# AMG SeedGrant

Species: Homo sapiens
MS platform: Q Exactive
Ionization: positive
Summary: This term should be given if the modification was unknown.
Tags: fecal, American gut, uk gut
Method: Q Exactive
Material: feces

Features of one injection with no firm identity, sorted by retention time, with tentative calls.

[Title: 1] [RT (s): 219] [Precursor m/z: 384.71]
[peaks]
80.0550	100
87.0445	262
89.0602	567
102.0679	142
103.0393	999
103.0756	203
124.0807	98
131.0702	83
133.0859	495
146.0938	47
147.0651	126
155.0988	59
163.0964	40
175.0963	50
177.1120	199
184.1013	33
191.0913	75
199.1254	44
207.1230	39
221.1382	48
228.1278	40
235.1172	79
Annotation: By mass alone: 133.0859 C6H13O3+, 131.0702 C6H11O3+, 103.0756 C5H11O2+, 103.0393 C4H7O3+, 89.0602 C4H9O2+, 87.0445 C4H7O2+. Commonly read as 133.0859 (polyethylene glycol unit), 89.0602 (polyethylene glycol unit), though other structures fit.

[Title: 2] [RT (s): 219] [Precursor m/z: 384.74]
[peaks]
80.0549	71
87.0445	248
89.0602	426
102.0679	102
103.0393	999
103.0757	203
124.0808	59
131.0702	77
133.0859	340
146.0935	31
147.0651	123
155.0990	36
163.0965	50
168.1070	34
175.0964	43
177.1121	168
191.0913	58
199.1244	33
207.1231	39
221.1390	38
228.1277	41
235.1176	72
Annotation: By mass alone: 133.0859 C6H13O3+, 131.0702 C6H11O3+, 103.0757 C5H11O2+, 103.0393 C4H7O3+, 89.0602 C4H9O2+, 87.0445 C4H7O2+. Commonly read as 133.0859 (polyethylene glycol unit), 89.0602 (polyethylene glycol unit), though other structures fit.

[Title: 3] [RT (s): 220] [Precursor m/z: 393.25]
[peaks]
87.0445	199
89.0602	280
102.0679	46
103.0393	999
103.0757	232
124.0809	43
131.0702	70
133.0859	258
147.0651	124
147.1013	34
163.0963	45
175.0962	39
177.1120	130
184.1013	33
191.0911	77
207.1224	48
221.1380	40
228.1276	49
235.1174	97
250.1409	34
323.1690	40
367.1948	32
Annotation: By mass alone: 133.0859 C6H13O3+, 131.0702 C6H11O3+, 103.0757 C5H11O2+, 103.0393 C4H7O3+, 89.0602 C4H9O2+, 87.0445 C4H7O2+. Commonly read as 133.0859 (polyethylene glycol unit), 89.0602 (polyethylene glycol unit), though other structures fit.
